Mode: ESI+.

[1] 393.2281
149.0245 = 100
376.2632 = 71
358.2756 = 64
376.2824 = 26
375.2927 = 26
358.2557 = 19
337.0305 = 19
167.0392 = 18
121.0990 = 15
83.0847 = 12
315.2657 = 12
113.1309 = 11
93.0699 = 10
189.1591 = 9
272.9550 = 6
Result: Small ions: 93.0699 C7H9+, 83.0847 C6H11+. Elutes at 79 s.

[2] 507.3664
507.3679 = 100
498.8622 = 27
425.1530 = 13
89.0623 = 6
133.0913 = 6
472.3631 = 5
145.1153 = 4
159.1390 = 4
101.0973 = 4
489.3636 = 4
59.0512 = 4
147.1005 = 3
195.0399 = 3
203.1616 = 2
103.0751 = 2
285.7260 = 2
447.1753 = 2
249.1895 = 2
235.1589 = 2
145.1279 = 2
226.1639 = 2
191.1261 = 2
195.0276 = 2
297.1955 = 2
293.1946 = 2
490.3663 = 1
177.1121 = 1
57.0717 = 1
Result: Small ions: 159.1390 C9H19O2+, 101.0973 C6H13O+. Elutes at 44 s.

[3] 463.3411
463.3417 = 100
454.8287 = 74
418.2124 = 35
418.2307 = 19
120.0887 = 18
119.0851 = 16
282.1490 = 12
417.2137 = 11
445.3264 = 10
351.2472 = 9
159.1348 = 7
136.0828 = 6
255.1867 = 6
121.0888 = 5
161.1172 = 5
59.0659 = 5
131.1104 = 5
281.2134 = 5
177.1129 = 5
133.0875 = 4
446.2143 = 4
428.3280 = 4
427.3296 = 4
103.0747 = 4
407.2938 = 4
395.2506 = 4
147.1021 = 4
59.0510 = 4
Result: Tentative composition C28H47O5+. Elutes at 48 s.

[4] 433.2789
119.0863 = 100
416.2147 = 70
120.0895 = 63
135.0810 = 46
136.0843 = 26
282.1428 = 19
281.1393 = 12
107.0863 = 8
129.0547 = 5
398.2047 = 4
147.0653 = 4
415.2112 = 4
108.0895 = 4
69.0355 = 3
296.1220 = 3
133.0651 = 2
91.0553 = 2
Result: Small ions: 119.0863 C9H11+, 107.0863 C8H11+. Elutes at 43 s.

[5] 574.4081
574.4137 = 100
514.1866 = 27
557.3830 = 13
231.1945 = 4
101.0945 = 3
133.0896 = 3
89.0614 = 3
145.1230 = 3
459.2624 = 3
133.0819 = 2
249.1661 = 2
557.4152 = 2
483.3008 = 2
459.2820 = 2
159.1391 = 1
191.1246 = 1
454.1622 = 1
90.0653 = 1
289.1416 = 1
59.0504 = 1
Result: Losses from the precursor: NH3 to 557.3830. Small ions: 159.1391 C9H19O2+. Elutes at 36 s.

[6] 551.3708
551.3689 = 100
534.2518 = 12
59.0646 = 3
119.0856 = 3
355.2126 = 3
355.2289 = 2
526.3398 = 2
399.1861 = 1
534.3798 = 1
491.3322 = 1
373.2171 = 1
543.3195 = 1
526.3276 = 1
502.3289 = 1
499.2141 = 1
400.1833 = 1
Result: Tentative composition C30H56KO6+. Another ion of the same compound would help confirm this. Elutes at 80 s.

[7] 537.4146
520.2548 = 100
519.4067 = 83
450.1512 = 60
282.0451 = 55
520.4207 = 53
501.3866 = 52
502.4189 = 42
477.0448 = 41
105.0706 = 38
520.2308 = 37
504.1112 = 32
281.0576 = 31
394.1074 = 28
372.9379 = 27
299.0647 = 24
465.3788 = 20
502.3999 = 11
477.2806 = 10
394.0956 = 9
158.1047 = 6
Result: Losses from the precursor: H2O to 519.4067. Small ions: 105.0706 C8H9+. Elutes at 72 s.

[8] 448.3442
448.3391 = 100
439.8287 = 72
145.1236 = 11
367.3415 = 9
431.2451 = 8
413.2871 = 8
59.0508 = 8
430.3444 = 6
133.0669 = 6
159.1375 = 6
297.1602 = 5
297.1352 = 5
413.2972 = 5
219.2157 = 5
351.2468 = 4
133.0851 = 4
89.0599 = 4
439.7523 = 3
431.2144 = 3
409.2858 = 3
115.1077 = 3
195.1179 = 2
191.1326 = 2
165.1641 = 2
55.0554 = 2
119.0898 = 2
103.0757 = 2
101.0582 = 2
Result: Small ions: 145.1236 C8H17O2+, 89.0599 C4H9O2+. Elutes at 63 s.

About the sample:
Organism: Homo sapiens
Run details: material: serum; clinical group: stopped therapy within 6 months due to arthralgia; method: positive mode; treatment: before aromatase inhibitor therapy; time: baseline
Title: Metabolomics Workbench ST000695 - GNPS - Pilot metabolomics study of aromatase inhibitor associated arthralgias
